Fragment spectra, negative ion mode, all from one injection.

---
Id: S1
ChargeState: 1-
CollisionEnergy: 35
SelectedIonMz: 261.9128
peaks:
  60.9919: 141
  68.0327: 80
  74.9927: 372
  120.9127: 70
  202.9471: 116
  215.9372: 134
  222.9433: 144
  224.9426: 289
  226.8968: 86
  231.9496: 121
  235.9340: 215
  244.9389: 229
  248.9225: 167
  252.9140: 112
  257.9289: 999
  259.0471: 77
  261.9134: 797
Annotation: Reads as inorganic or metal-containing ion. (p = 0.80). Retention 1161 s.

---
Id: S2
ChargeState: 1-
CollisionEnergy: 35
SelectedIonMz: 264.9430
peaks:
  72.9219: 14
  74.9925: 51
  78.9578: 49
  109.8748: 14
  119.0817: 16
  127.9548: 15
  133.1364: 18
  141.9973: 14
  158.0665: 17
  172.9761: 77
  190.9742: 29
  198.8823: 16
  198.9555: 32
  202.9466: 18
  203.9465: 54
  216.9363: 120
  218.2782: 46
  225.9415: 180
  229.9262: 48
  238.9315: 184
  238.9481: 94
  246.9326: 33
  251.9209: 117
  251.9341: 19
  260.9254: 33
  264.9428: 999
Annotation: Reads as inorganic or metal-containing ion. (p = 0.80). Retention 1136 s.

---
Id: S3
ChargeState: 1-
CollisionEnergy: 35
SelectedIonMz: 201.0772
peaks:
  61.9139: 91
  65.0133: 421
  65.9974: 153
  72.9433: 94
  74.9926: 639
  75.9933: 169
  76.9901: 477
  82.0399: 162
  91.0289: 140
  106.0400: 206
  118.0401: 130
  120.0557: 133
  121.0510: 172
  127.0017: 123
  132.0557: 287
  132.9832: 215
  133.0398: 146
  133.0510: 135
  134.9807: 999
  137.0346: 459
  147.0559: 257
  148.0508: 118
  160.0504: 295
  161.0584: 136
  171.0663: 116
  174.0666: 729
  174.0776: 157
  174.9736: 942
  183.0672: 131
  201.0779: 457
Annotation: Losses from the precursor: H2O to 183.0672, HCN to 174.0666, CH2O to 171.0663. Small ions: 133.0510 C5H9O4-, 121.0510 C4H9O4-. Retention 1286 s.

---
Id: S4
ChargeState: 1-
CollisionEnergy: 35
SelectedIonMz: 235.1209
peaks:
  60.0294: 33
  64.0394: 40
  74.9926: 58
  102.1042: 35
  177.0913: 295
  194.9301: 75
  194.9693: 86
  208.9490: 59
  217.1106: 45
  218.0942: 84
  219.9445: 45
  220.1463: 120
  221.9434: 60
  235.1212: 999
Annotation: Losses from the precursor: NH3 to 218.0942, H2O to 217.1106. Small ions: 102.1042 C4H12N3-. Retention 1151 s.

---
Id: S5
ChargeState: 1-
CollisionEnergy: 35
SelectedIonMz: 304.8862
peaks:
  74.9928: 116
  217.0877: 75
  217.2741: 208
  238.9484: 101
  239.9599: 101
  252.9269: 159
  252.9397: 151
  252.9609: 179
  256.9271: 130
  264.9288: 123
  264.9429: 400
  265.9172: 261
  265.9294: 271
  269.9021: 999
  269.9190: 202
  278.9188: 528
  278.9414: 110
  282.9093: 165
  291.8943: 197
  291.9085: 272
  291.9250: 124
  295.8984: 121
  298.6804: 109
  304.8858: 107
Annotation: Reads as inorganic or metal-containing ion. (p = 0.80). Retention 1104 s.

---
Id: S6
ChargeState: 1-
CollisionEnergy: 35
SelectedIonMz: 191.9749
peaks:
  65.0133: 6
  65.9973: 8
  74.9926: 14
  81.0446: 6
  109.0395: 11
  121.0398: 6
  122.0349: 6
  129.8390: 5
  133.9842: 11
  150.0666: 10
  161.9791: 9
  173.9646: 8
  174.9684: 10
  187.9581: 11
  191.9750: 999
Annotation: Reads as inorganic or metal-containing ion. This scan alone may not settle the call. (p = 0.78). Retention 1277 s.

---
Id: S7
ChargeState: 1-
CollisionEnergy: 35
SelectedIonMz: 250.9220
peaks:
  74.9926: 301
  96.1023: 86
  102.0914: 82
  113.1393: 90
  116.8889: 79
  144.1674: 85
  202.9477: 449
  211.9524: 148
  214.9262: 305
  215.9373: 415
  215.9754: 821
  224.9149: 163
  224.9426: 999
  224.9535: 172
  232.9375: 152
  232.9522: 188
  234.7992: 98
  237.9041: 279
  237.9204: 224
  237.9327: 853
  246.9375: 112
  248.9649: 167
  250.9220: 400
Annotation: Reads as inorganic or metal-containing ion. (p = 0.80). Retention 1258 s.

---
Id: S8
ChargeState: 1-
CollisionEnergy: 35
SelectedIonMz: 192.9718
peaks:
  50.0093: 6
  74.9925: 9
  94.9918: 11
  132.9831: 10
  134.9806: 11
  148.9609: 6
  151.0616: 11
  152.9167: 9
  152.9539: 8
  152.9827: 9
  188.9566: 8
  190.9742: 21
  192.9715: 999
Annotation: Reads as inorganic or metal-containing ion. (p = 0.80). Retention 1124 s.

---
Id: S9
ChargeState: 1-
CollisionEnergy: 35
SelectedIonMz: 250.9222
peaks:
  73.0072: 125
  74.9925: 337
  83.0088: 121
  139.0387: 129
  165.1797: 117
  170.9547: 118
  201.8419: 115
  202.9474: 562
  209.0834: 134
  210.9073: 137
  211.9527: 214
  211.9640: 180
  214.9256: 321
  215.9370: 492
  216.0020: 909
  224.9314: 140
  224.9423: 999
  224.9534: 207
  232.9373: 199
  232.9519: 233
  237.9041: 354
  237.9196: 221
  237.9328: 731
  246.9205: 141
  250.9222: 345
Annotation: Reads as inorganic or metal-containing ion. (p = 0.80). Retention 1110 s.

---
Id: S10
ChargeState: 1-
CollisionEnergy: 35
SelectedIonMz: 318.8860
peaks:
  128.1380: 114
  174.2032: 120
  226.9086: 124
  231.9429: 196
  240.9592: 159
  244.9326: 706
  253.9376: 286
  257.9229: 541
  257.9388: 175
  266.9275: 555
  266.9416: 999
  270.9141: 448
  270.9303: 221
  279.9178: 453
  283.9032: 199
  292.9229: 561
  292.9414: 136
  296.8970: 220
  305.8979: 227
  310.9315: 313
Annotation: Reads as inorganic or metal-containing ion. (p = 0.80). Retention 1258 s.

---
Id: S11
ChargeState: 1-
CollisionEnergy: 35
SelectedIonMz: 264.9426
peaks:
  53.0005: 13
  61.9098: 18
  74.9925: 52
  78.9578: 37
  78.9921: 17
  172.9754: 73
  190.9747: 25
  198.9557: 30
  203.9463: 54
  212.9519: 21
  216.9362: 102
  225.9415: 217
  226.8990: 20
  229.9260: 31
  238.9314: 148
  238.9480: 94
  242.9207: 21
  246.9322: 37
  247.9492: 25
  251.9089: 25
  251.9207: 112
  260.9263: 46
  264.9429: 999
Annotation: Reads as inorganic or metal-containing ion. (p = 0.80). Retention 1200 s.

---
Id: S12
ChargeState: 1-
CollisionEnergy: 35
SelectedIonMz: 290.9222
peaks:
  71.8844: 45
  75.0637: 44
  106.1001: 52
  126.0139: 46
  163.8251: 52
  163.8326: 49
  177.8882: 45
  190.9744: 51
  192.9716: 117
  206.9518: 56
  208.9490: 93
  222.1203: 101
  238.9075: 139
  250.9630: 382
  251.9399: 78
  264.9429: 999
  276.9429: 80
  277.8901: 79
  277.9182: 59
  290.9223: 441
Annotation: Reads as inorganic or metal-containing ion. (p = 0.80). Retention 1111 s.

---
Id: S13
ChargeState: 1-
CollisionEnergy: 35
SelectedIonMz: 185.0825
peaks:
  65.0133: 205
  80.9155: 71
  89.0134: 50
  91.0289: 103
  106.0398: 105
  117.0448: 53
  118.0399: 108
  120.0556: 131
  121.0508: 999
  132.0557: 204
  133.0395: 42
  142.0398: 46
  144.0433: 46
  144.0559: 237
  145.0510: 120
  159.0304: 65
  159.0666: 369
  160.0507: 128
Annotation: Small ions: 159.0666 C7H11O4-, 145.0510 C6H9O4-. Retention 1305 s.

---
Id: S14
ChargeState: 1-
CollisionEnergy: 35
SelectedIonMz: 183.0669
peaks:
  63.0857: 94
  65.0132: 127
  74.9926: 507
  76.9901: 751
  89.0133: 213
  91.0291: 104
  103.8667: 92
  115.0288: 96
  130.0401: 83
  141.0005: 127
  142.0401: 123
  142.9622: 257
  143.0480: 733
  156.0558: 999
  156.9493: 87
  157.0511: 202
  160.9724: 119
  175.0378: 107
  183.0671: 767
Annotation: Ion formula probably C9H11O4-. Some main peaks are unassigned, so the spectrum may be mixed. Retention 1249 s.

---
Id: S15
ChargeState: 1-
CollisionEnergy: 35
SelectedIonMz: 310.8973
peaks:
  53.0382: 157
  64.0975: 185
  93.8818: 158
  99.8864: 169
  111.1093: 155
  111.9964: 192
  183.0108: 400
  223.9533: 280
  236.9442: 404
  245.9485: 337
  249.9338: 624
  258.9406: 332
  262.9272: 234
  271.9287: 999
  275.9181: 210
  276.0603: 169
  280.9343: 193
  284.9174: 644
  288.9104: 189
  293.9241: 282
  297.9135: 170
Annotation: Reads as inorganic or metal-containing ion. (p = 0.80). Retention 1188 s.

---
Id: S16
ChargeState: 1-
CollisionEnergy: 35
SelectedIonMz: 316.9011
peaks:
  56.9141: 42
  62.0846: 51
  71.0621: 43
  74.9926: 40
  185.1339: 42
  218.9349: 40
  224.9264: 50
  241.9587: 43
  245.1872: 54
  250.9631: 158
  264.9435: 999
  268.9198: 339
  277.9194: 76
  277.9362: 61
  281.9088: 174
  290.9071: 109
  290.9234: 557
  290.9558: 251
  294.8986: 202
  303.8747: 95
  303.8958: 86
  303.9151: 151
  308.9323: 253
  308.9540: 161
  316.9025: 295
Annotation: Reads as inorganic or metal-containing ion. (p = 0.80). Retention 1127 s.

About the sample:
MS platform: Q Exactive
Study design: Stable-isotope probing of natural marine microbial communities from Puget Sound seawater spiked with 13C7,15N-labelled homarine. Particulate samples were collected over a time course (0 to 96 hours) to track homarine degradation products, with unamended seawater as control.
Run details: time: 12 hours; dose: 90 nM; setting: Puget Sound seawater, 8 m depth, summer; latitude and longitude as deposited: 48.15 N, 123.01 W; treatment: 13C7,15N-labelled homarine; method: HILIC negative mode DDA; material: marine particulate matter on filter
Dataset: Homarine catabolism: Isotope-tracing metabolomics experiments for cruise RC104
